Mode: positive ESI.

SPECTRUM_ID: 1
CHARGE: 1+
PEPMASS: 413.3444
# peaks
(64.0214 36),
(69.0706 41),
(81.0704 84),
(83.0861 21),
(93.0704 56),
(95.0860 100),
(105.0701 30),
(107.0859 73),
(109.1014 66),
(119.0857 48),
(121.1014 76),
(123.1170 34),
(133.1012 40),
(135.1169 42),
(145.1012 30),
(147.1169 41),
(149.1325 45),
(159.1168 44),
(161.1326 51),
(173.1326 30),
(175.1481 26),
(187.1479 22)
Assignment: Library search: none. Formula: undetermined. By mass alone: 173.1326 C13H17+, 161.1326 C12H17+, 159.1168 C12H15+, 149.1325 C11H17+, 147.1169 C11H15+, 145.1012 C11H13+, 135.1169 C10H15+, 133.1012 C10H13+, 123.1170 C9H15+, 121.1014 C9H13+, 119.0857 C9H11+, 109.1014 C8H13+, 107.0859 C8H11+, 105.0701 C8H9+, 95.0860 C7H11+, 93.0704 C7H9+, 83.0861 C6H11+, 81.0704 C6H9+. It comes off at 7.8 min.

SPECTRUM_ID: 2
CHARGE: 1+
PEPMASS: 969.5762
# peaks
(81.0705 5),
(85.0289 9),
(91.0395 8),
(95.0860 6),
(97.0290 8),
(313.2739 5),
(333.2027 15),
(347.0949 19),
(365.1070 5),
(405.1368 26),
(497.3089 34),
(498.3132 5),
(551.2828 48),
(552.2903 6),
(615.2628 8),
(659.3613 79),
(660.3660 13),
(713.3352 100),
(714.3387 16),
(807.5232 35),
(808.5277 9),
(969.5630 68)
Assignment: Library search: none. Formula: undetermined. By mass alone: 97.0290 C5H5O2+, 95.0860 C7H11+, 91.0395 C3H7O3+, 85.0289 C4H5O2+, 81.0705 C6H9+. It comes off at 7.8 min.

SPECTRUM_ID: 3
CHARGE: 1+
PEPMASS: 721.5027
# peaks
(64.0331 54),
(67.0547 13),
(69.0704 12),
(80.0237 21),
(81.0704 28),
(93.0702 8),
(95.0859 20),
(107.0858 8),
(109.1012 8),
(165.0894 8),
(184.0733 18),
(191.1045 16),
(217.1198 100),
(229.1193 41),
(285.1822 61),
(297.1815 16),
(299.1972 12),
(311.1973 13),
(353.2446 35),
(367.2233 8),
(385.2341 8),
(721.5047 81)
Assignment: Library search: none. Formula: undetermined. By mass alone: 109.1012 C8H13+, 107.0858 C8H11+, 95.0859 C7H11+, 93.0702 C7H9+, 81.0704 C6H9+, 69.0704 C5H9+, 67.0547 C5H7+. It comes off at 7.8 min.

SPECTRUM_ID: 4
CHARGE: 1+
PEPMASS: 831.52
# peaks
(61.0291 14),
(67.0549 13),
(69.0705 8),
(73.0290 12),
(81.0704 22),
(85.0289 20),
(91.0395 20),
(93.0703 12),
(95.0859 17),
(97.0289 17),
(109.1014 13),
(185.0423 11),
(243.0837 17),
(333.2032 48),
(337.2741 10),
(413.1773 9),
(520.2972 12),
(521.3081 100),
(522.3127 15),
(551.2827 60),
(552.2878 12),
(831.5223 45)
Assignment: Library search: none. Formula: undetermined. By mass alone: 109.1014 C8H13+, 97.0289 C5H5O2+, 95.0859 C7H11+, 93.0703 C7H9+, 91.0395 C3H7O3+, 85.0289 C4H5O2+, 81.0704 C6H9+, 73.0290 C3H5O2+, 69.0705 C5H9+. It comes off at 7.8 min.

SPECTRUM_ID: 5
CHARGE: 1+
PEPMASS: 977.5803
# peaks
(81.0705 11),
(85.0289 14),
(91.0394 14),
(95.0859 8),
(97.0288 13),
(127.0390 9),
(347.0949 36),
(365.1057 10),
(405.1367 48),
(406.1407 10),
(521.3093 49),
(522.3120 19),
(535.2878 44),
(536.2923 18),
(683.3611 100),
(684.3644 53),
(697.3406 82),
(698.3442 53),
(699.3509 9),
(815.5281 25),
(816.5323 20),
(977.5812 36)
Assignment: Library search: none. Formula: undetermined. By mass alone: 127.0390 C6H7O3+, 97.0288 C5H5O2+, 95.0859 C7H11+, 91.0394 C3H7O3+, 85.0289 C4H5O2+, 81.0705 C6H9+. It comes off at 7.8 min.

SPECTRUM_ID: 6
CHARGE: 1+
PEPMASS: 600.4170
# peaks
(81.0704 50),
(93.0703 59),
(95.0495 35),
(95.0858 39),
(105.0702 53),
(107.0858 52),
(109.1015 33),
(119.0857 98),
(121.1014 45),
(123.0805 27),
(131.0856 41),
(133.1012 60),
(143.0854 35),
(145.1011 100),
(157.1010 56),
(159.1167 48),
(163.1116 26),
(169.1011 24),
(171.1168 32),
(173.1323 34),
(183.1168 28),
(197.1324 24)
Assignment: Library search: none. Formula: undetermined. By mass alone: 173.1323 C13H17+, 171.1168 C13H15+, 169.1011 C13H13+, 163.1116 C11H15O+, 159.1167 C12H15+, 157.1010 C12H13+, 145.1011 C11H13+, 143.0854 C11H11+, 133.1012 C10H13+, 131.0856 C10H11+, 123.0805 C8H11O+, 121.1014 C9H13+, 119.0857 C9H11+, 109.1015 C8H13+, 107.0858 C8H11+, 105.0702 C8H9+, 95.0858 C7H11+, 95.0495 C6H7O+, 93.0703 C7H9+, 81.0704 C6H9+. It comes off at 7.9 min.

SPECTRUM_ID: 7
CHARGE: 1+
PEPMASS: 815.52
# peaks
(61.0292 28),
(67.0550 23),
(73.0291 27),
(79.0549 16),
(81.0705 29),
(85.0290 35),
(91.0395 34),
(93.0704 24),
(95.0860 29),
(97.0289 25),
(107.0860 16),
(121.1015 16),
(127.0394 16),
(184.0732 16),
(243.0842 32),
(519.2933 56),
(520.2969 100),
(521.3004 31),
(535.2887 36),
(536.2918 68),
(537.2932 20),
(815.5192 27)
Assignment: Tentative composition C45H74NaO11+. What was isolated is the M+2 isotope of that ion. (p = 0.68). It comes off at 7.9 min.

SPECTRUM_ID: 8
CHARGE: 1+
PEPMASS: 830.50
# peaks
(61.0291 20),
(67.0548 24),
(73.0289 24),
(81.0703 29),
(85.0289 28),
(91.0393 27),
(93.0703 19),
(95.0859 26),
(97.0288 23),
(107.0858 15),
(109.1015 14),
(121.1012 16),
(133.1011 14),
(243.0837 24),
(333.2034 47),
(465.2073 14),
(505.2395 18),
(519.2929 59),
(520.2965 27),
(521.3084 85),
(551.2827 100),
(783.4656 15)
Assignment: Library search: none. Formula: undetermined. By mass alone: 133.1011 C10H13+, 121.1012 C9H13+, 109.1015 C8H13+, 107.0858 C8H11+, 97.0288 C5H5O2+, 95.0859 C7H11+, 93.0703 C7H9+, 91.0393 C3H7O3+, 85.0289 C4H5O2+, 81.0703 C6H9+, 73.0289 C3H5O2+, 67.0548 C5H7+. It comes off at 7.9 min.

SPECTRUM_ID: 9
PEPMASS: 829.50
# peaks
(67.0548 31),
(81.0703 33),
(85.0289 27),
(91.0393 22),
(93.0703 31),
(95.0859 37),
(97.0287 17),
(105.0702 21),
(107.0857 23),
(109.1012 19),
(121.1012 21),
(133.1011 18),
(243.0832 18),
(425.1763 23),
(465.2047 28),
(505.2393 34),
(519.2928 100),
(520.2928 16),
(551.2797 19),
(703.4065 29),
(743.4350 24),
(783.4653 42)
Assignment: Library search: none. Formula: undetermined. By mass alone: 133.1011 C10H13+, 121.1012 C9H13+, 109.1012 C8H13+, 107.0857 C8H11+, 105.0702 C8H9+, 97.0287 C5H5O2+, 95.0859 C7H11+, 93.0703 C7H9+, 91.0393 C3H7O3+, 85.0289 C4H5O2+, 81.0703 C6H9+. It comes off at 7.9 min.

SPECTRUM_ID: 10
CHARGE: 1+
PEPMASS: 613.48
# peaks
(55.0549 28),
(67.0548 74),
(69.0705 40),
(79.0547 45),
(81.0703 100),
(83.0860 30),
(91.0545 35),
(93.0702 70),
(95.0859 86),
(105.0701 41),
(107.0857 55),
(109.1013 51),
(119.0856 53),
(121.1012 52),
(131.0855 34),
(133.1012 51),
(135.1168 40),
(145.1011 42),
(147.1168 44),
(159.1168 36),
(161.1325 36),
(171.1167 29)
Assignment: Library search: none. Formula: undetermined. By mass alone: 171.1167 C13H15+, 161.1325 C12H17+, 159.1168 C12H15+, 147.1168 C11H15+, 145.1011 C11H13+, 135.1168 C10H15+, 133.1012 C10H13+, 131.0855 C10H11+, 121.1012 C9H13+, 119.0856 C9H11+, 109.1013 C8H13+, 107.0857 C8H11+, 105.0701 C8H9+, 95.0859 C7H11+, 93.0702 C7H9+, 91.0545 C7H7+, 83.0860 C6H11+, 81.0703 C6H9+, 79.0547 C6H7+, 69.0705 C5H9+, 67.0548 C5H7+. It comes off at 7.9 min.

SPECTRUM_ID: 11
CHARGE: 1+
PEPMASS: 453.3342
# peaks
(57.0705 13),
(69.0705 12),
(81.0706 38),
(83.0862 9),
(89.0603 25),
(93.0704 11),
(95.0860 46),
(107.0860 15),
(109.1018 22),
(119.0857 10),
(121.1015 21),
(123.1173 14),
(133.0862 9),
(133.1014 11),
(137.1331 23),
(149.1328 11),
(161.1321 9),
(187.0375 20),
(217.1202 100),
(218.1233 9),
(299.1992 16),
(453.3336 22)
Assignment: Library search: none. Formula: undetermined. By mass alone: 149.1328 C11H17+, 137.1331 C10H17+, 133.1014 C10H13+, 133.0862 C6H13O3+, 123.1173 C9H15+, 121.1015 C9H13+, 119.0857 C9H11+, 109.1018 C8H13+, 107.0860 C8H11+, 95.0860 C7H11+, 93.0704 C7H9+, 89.0603 C4H9O2+. It comes off at 8.0 min.

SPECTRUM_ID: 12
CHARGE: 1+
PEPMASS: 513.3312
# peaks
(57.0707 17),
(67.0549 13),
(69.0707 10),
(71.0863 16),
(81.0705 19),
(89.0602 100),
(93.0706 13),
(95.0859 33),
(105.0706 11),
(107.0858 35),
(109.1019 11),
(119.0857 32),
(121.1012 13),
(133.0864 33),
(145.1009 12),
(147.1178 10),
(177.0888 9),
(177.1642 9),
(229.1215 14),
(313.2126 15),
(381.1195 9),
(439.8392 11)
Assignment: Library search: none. Formula: undetermined. By mass alone: 145.1009 C11H13+, 133.0864 C6H13O3+, 121.1012 C9H13+, 119.0857 C9H11+, 107.0858 C8H11+, 95.0859 C7H11+, 89.0602 C4H9O2+, 81.0705 C6H9+. It comes off at 8.0 min.

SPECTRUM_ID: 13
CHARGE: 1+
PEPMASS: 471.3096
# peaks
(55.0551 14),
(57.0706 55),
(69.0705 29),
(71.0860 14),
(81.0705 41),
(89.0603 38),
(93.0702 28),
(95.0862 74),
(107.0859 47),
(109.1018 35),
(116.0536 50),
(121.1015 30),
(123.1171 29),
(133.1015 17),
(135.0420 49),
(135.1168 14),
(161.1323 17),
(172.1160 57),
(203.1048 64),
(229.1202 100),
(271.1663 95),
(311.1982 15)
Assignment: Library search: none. Formula: undetermined. By mass alone: 161.1323 C12H17+, 135.1168 C10H15+, 133.1015 C10H13+, 123.1171 C9H15+, 121.1015 C9H13+, 109.1018 C8H13+, 107.0859 C8H11+, 95.0862 C7H11+, 93.0702 C7H9+, 89.0603 C4H9O2+, 81.0705 C6H9+, 71.0860 C5H11+, 69.0705 C5H9+. It comes off at 8.0 min.

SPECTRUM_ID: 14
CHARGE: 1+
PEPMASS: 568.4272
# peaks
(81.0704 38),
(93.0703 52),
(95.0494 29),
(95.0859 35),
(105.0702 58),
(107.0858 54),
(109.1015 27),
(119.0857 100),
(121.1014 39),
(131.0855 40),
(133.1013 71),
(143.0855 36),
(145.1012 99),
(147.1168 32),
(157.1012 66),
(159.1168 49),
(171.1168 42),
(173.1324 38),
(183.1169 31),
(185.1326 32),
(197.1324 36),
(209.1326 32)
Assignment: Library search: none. Formula: undetermined. By mass alone: 173.1324 C13H17+, 171.1168 C13H15+, 159.1168 C12H15+, 157.1012 C12H13+, 147.1168 C11H15+, 145.1012 C11H13+, 143.0855 C11H11+, 133.1013 C10H13+, 131.0855 C10H11+, 121.1014 C9H13+, 119.0857 C9H11+, 109.1015 C8H13+, 107.0858 C8H11+, 105.0702 C8H9+, 95.0859 C7H11+, 95.0494 C6H7O+, 93.0703 C7H9+, 81.0704 C6H9+. It comes off at 8.0 min.

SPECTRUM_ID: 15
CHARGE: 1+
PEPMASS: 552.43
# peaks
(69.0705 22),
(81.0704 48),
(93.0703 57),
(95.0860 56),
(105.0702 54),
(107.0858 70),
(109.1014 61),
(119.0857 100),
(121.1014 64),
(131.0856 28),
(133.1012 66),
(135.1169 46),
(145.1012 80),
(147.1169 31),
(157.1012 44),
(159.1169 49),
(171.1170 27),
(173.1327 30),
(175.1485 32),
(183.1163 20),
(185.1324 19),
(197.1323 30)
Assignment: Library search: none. Formula: undetermined. By mass alone: 173.1327 C13H17+, 171.1170 C13H15+, 159.1169 C12H15+, 157.1012 C12H13+, 147.1169 C11H15+, 145.1012 C11H13+, 135.1169 C10H15+, 133.1012 C10H13+, 131.0856 C10H11+, 121.1014 C9H13+, 119.0857 C9H11+, 109.1014 C8H13+, 107.0858 C8H11+, 105.0702 C8H9+, 95.0860 C7H11+, 93.0703 C7H9+, 81.0704 C6H9+. It comes off at 8.0 min.

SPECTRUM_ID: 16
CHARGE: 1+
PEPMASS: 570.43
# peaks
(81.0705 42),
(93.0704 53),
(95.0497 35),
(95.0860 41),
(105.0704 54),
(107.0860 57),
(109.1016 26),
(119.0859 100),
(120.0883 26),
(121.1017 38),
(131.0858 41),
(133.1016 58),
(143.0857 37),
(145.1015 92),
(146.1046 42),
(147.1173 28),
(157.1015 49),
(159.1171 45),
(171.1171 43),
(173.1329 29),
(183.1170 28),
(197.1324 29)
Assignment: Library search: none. Formula: undetermined. By mass alone: 173.1329 C13H17+, 171.1171 C13H15+, 159.1171 C12H15+, 157.1015 C12H13+, 147.1173 C11H15+, 145.1015 C11H13+, 143.0857 C11H11+, 133.1016 C10H13+, 131.0858 C10H11+, 121.1017 C9H13+, 119.0859 C9H11+, 109.1016 C8H13+, 107.0860 C8H11+, 105.0704 C8H9+, 95.0860 C7H11+, 95.0497 C6H7O+, 93.0704 C7H9+, 81.0705 C6H9+. It comes off at 8.0 min.

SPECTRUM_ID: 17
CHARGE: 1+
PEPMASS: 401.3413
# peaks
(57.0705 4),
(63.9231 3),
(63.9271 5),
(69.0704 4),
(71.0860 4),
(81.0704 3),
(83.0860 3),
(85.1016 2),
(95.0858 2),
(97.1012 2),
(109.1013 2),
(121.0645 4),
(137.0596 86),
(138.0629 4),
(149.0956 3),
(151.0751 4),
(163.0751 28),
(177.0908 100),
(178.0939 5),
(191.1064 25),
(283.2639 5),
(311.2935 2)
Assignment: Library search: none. Formula: undetermined. It comes off at 8.1 min.

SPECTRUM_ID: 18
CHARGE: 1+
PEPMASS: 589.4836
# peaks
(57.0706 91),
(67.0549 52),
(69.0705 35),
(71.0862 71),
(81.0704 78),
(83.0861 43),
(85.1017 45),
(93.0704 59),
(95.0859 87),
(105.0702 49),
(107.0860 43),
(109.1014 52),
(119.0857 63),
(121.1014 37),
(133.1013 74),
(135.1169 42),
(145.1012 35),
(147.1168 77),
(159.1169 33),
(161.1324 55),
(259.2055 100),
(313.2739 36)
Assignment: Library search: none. Formula: undetermined. By mass alone: 161.1324 C12H17+, 159.1169 C12H15+, 147.1168 C11H15+, 145.1012 C11H13+, 135.1169 C10H15+, 133.1013 C10H13+, 121.1014 C9H13+, 119.0857 C9H11+, 109.1014 C8H13+, 107.0860 C8H11+, 105.0702 C8H9+, 95.0859 C7H11+, 93.0704 C7H9+, 85.1017 C6H13+, 83.0861 C6H11+, 81.0704 C6H9+. It comes off at 8.2 min.

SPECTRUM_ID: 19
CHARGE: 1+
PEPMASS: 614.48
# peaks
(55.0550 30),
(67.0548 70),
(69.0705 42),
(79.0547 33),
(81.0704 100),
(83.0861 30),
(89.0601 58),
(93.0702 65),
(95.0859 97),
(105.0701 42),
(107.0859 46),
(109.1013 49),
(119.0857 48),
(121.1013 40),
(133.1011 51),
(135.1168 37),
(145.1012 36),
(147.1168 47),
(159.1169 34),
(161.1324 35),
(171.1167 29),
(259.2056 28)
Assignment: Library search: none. Formula: undetermined. By mass alone: 171.1167 C13H15+, 161.1324 C12H17+, 159.1169 C12H15+, 147.1168 C11H15+, 145.1012 C11H13+, 135.1168 C10H15+, 133.1011 C10H13+, 121.1013 C9H13+, 119.0857 C9H11+, 109.1013 C8H13+, 107.0859 C8H11+, 105.0701 C8H9+, 95.0859 C7H11+, 93.0702 C7H9+, 89.0601 C4H9O2+, 83.0861 C6H11+, 81.0704 C6H9+, 79.0547 C6H7+, 67.0548 C5H7+. It comes off at 8.2 min.

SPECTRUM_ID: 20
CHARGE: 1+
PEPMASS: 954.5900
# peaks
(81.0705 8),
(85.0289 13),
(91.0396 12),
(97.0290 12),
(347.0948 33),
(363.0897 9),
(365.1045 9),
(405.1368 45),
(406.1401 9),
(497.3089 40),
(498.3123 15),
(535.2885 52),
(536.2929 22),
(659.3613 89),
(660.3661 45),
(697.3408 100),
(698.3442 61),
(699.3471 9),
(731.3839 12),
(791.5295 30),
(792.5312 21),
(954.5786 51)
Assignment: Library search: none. Formula: undetermined. By mass alone: 97.0290 C5H5O2+, 85.0289 C4H5O2+. It comes off at 8.2 min.

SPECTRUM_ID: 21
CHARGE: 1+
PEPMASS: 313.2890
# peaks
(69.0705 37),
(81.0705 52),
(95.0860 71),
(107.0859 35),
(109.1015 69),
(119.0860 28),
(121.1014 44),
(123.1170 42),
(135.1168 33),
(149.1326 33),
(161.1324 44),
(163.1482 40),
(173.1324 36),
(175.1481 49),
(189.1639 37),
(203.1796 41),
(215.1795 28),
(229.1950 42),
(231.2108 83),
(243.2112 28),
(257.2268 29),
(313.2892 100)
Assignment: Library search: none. Formula: undetermined. By mass alone: 173.1324 C13H17+, 163.1482 C12H19+, 161.1324 C12H17+, 149.1326 C11H17+, 135.1168 C10H15+, 123.1170 C9H15+, 121.1014 C9H13+, 119.0860 C9H11+, 109.1015 C8H13+, 107.0859 C8H11+, 95.0860 C7H11+, 81.0705 C6H9+. It comes off at 8.2 min.

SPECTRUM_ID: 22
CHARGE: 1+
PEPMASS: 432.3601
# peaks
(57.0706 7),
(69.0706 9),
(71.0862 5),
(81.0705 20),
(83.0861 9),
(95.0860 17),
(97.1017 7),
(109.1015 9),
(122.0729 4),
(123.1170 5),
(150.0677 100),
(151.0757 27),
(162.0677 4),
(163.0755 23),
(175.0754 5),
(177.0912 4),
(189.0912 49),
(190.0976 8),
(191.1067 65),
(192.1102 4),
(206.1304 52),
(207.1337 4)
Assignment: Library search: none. Formula: undetermined. By mass alone: 151.0757 C9H11O2+, 123.1170 C9H15+, 109.1015 C8H13+, 97.1017 C7H13+, 95.0860 C7H11+, 83.0861 C6H11+, 81.0705 C6H9+. It comes off at 8.2 min.

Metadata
Species: Euphorbiaceae
Acquired on: Q-Exactive Plus
Preparation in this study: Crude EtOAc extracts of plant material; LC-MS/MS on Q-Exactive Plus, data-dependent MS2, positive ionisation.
Material: plant crude extract
Extract: ethyl acetate
Method: Q-Exactive Plus, ddMS2, positive mode
Setting: New Caledonia
Data set: New Caledonian Euphorbiaceae part2
